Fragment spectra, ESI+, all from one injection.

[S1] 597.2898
- above 25% of base peak: 221.0808 [C12H13O4+] 245.1173 [C15H17O3+] 263.1277 [C15H19O4+]
- below 25%: 199.1122 [C14H15O+] 203.0695 [C12H11O3+] 203.1075 [C13H15O2+] 217.1221 [C14H17O2+] 222.0834 235.1323 [C14H19O3+] 246.1193 264.1308 281.1381 [C15H21O5+] 299.1495 [C15H23O6+] 300.1535
ID: Best ion formula, uncertain: C30H45O12+. RT 3.2 min.
Candidates for C15H22O6 [2M+H]+, with the chance of each: Hydroheptilidic-acid, CC(C)C1CCC2(O)COC(=O)C2C1C=C(CO)C(=O)O (0.30); CC(C)C1CCC(O)(CO)C2C(=O)OCC(C(=O)O)=CC12 (0.07); C=C(C(=O)O)C(O)C1C(C(C)C)CCC2(O)COC(=O)C12 (0.03); none of these (0.60)

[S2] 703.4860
- above 25% of base peak: 114.1288 [C7H16N+] 402.2754 [C23H36N3O3+] 703.4859 [C36H63N8O6+ (precursor)]
- below 25%: 115.1324 175.1194 [C6H15N4O2+] 185.1042 [C7H13N4O2+] 224.1618 261.1957 [C16H25N2O+] 289.1908 [C17H25N2O2+] 290.1953 302.2166 403.2784 529.3745 530.3784
ID: Best ion formula, uncertain: C36H63N8O6+. RT 3.5 min.
Candidates for C36H62N8O6 [M+H]+, with the chance of each: CCC(C)C(C(=O)NC(CCCN=C(N)N)C(=O)O)N(C)C(=O)C(CC(C)C)NC(=O)C(Cc1ccccc1)NC(=O)C(CC(C)C)N(C)C (0.17); none of these (0.83)

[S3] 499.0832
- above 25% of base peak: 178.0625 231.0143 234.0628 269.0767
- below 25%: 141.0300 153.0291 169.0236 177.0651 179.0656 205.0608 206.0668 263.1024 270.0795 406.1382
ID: Likely calcium adduct ion: CaC16H24N2O12Na+. RT 3.1 min.

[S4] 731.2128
- above 25% of base peak: 377.1006 377.1931 378.1019
- below 25%: 114.1264 281.0811 [C17H13O4+] 282.0879 292.1992 293.1726 310.1135 374.1605 376.2204 377.2352 379.0960 379.2469
ID: Best ion formula, uncertain: C40H36NaO12+. This scan alone may not settle the call. RT 3.7 min.

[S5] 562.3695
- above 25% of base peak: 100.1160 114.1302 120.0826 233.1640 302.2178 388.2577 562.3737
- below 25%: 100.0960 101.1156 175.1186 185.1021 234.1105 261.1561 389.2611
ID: Not annotated. RT 3.5 min.

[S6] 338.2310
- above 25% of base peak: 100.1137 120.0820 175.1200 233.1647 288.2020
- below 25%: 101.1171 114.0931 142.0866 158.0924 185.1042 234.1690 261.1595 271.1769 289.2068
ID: Fragments with one fitting formula: 142.0866 C7H12NO2+. RT 3.3 min.

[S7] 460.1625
- above 25% of base peak: 130.0508 [C5H8NO3+] 171.1167 [C13H15+] 199.1104 203.0696 [C12H11O3+] 217.1245 221.0816 [C12H13O4+] 245.1166 [C15H17O3+] 277.0853 [C18H13O3+ (loss of C2H17NO6S)]
- below 25%: 175.0751 [C11H11O2+] 177.0940 [C8H17O2S+] 189.1316 [C10H21OS+] 201.1253 222.0851 249.0934
ID: Best ion formula, uncertain: C20H30NO9S+. RT 2.9 min.

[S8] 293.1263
- above 25% of base peak: 202.1075 [C10H15N2NaO+•] 236.0565 [C12H9N2NaO2+•] 293.1248 [C16H18N2NaO2+ (precursor)]
- below 25%: 102.0937 120.0808 [C8H10N+ (loss of C8H8NNaO2)] 123.1174 [C9H15+ (loss of C7H3N2NaO2)] 145.0546 159.0651 170.1109 194.0430 216.1242 227.1424 237.0558 244.0715
ID: Tentatively Quinolactacin A, CCC(C)C1N=C(O)c2c1n(C)c1ccccc1c2=O (C16H18N2O2, [M+Na]+). RT 3.4 min.
Candidates for C16H18N2O2 [M+Na]+, with the chance of each: Quinolactacin A, CCC(C)C1N=C(O)c2c1n(C)c1ccccc1c2=O (0.57); Quinolactacin E, CC(C)CC1NC(=O)c2c1n(C)c1ccccc1c2=O (0.14); none of these (0.29)

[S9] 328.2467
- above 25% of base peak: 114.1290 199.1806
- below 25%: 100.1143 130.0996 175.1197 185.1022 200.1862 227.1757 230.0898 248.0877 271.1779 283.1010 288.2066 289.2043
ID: Best ion formula, uncertain: C18H34NO4+. This scan alone may not settle the call. RT 3.3 min.

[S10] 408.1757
- above 25% of base peak: 152.1075 [C9H14NO+] 166.0506 [C8H8NO3+] 204.0662 [C11H10NO3+]
- below 25%: 164.0342 [C8H6NO3+] 165.0199 165.0391 167.0533 178.0492 [C9H8NO3+] 222.0404 234.1140 [C13H16NO3+ (loss of C6H10N2O4)] 249.0913 [C17H13O2+ (loss of C2H13N3O5)] 277.0839 [C13H13N2O5+ (loss of C6H13NO2)] 278.1047 345.1479
ID: Best ion formula, uncertain: C19H26N3O7+. RT 3.1 min.

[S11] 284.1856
- above 25% of base peak: 202.1082 [C9H16NO4+ (loss of C6H10)] 203.1145
- below 25%: 123.1163 [C9H15+ (loss of C6H11NO4)] 124.1175 133.1028 145.0523 [C9H7NO+•] 146.0546 162.0730 163.0800 169.0755 212.1532 222.0433 239.1396 284.1867 [C15H26NO4+ (precursor)]
ID: Best ion formula, uncertain: C15H26NO4+. RT 3.0 min.

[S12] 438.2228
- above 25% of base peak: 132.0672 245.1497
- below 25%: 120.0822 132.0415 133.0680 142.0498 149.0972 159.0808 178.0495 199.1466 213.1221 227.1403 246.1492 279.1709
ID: Likely formula C21H31N3O7 ([M+H]+, ion C21H32N3O7+). RT 3.1 min.

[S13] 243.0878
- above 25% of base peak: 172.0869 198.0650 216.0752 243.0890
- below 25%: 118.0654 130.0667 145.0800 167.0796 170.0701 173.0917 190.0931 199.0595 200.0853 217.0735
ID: Ion formula C12H11N4O2+; adduct and structure open. This scan alone may not settle the call. RT 3.3 min.

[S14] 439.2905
- above 25% of base peak: 213.1228 [C10H17N2O3+]
- below 25%: 116.0710 [C5H10NO2+] 120.0833 164.0364 199.1786 213.0899 214.1276 266.0789 437.2369
ID: Tentatively CCC(C)C(N)C(=O)NC(CC(C)C)C(=O)N1CCCC1C(=O)N1CCCC1C(=O)O or a related isomer (C22H38N4O5, [M+H]+). Likely class: Polypeptides. RT 2.9 min.
Candidates for C22H38N4O5 [M+H]+, with the chance of each: CCC(C)C(N)C(=O)NC(CC(C)C)C(=O)N1CCCC1C(=O)N1CCCC1C(=O)O (0.15); CCC(C)C(NC(=O)C(N)CC(C)C)C(=O)N1CCCC1C(=O)N1CCCC1C(=O)O (in silico) (0.06); CC(C)CC(N)C(=O)NC(CC(C)C)C(=O)N1CCCC1C(=O)N1CCCC1C(=O)O (in silico) (0.05); CCC(C)C(N)C(=O)NC(C(=O)N1CCCC1C(=O)N1CCCC1C(=O)O)C(C)CC (in silico) (0.04); none of these (0.70)

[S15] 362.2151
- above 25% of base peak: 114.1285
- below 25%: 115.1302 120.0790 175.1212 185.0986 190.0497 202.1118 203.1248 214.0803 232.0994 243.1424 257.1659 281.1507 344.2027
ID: Fragments with one fitting formula: 114.1285 C7H16N+. RT 3.0 min.

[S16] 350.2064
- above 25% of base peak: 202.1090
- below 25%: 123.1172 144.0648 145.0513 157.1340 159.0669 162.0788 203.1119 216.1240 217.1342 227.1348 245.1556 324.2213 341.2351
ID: Best ion formula, uncertain: C18H28N3O4+. This scan alone may not settle the call. RT 3.1 min.

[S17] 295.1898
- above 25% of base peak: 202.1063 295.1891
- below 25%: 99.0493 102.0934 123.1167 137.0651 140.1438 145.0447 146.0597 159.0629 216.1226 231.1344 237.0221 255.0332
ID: Best ion formula, uncertain: C17H27O4+. RT 3.6 min.

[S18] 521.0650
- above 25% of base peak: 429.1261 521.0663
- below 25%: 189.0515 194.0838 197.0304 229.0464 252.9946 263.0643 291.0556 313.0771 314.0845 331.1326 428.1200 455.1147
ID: Ranked ion formulas (unconfirmed): C20H22N2NaO9S2+ (82% of fragment height). RT 3.1 min.

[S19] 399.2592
- above 25% of base peak: 116.0719 143.1178 [C7H15N2O+] 171.1135 [C8H15N2O2+]
- below 25%: 105.0702 [C8H9+] 117.0740 144.1233 173.1294 [C8H17N2O2+] 175.1051 203.0701 [C12H11O3+ (loss of C7H24N4O2)] 211.1808 [C12H23N2O+ (loss of C7H12N2O4)] 221.0793 229.1521 245.1227 287.1263
ID: Best ion formula, uncertain: C19H35N4O5+. RT 3.2 min.

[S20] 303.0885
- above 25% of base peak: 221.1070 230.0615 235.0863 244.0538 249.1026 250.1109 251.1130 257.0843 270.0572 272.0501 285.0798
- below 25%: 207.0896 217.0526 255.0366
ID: Ranked ion formulas (unconfirmed): C16H16ClN2O2+ (75% of fragment height). The first would be C16H15ClN2O2 as [M+H]+. If C16H16ClN2O2+: main product ions: 285.0798 C16H14ClN2O+, 257.0843 C15H14ClN2+, 249.1026 C16H13N2O+, 244.0538 C14H11ClNO+, 235.0863 C15H11N2O+, 221.1070 C15H13N2+, 217.0526 C12H10ClN2+. Neutral losses: H2O to 285.0798, CH2O2 to 257.0843. RT 3.3 min.

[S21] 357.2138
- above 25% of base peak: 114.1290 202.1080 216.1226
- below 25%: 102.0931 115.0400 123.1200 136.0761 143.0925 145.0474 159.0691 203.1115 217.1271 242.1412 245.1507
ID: Likely magnesium adduct ion: MgC17H34N2O2Cl+. RT 3.3 min.

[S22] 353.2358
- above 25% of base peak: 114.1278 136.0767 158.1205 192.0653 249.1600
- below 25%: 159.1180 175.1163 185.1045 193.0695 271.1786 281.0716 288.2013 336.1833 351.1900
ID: Fragments with one fitting formula: 159.1180 C12H15+, 136.0767 C8H10NO+, 114.1278 C7H16N+. Commonly read as 136.0767 (tyrosine immonium), though other structures fit. RT 3.2 min.

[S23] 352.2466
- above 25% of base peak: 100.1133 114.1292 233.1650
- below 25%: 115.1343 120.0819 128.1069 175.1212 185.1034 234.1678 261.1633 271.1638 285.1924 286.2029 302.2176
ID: Best ion formula, uncertain: C20H34NO4+. This scan alone may not settle the call. RT 3.5 min.

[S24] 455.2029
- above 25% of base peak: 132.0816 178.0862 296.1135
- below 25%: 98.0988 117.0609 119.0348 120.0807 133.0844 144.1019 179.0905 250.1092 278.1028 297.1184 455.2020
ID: Fragments with one fitting formula: 132.0816 C9H10N+, 120.0807 C8H10N+. RT 3.1 min.

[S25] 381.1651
- above 25% of base peak: 222.0762 [C11H12NO4+ (loss of C7H13NO3)]
- below 25%: 137.0240 [C7H5O3+] 178.0496 [C9H8NO3+] 180.0639 204.0655 [C11H10NO3+ (loss of C7H15NO4)] 223.0788 232.0610 [C12H10NO4+ (loss of C6H15NO3)] 250.0703
ID: Likely formula C18H24N2O7 ([M+H]+, ion C18H25N2O7+). RT 3.2 min.

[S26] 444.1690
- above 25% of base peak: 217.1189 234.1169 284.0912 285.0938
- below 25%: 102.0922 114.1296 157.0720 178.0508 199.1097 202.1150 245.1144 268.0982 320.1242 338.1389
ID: Fragments with one fitting formula: 102.0922 C5H12NO+. RT 3.6 min.

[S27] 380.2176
- above 25% of base peak: 187.1438 [C9H19N2O2+ (loss of C10H11NO3)]
- below 25%: 101.0733 119.0902 142.1239 159.1168 [C12H15+] 163.0799 187.1119 [C13H15O+ (loss of C6H15N3O4)] 188.1463 202.1062 205.0610 [C10H9N2O3+ (loss of C9H21NO2)] 216.1244 [C10H18NO4+ (loss of C9H12N2O)] 220.0613 [C11H10NO4+ (loss of C8H20N2O)] 220.0958 251.1500
ID: Likely formula C19H29N3O5 ([M+H]+, ion C19H30N3O5+). RT 3.0 min.
Candidates for C19H29N3O5 [M+H]+, with the chance of each: Thr-Leu-Phe, CC(C)CC(NC(=O)C(N)C(C)O)C(=O)NC(Cc1ccccc1)C(=O)O (0.06); Thr-Ile-Phe, CCC(C)C(NC(=O)C(N)C(C)O)C(=O)NC(Cc1ccccc1)C(=O)O (0.04); none of these (0.90)

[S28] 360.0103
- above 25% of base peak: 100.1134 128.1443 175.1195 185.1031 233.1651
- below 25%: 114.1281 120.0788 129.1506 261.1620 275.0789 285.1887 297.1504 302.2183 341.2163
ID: Fragments with one fitting formula: 128.1443 C8H18N+, 114.1281 C7H16N+. RT 3.6 min.

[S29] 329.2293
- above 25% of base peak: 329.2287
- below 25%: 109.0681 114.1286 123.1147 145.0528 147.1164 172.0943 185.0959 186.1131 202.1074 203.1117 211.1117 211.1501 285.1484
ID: Fragments with one fitting formula: 147.1164 C11H15+, 114.1286 C7H16N+. RT 3.7 min.

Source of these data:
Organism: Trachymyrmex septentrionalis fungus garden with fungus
Instrument: maXis
This injection: method: C18 reverse phase, ESI positive, maXis Q-TOF; extract: dichloromethane-methanol 2:1; strain: JKS1884; material: fungus garden
Study: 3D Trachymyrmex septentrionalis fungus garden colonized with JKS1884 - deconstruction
